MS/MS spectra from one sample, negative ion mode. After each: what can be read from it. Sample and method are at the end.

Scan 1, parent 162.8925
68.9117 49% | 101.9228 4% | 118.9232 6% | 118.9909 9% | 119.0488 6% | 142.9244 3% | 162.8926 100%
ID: Likely inorganic or metal-containing ion. The spectrum may be mixed. RT = 19.6 min Collision energy 21.5.

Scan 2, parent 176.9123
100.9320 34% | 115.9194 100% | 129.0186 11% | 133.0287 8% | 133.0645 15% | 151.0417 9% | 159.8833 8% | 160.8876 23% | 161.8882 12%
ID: Likely inorganic or metal-containing ion. RT = 19.6 min Collision energy 21.5.

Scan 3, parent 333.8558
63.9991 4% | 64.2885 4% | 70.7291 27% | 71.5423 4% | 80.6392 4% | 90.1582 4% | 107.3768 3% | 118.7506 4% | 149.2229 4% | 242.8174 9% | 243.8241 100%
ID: Likely inorganic or metal-containing ion. A better scan would help confirm this. RT = 19.6 min Collision energy 21.5.

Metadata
Source: Solanum lycopersicum
Mass spectrometer: Thermo Q Exactive Plus Orbitrap
Material: roots
Method: C30 reversed phase, negative mode
Strain: Moneymaker
Extract: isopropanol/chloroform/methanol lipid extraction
Treatment: control (no waterlogging)
Sample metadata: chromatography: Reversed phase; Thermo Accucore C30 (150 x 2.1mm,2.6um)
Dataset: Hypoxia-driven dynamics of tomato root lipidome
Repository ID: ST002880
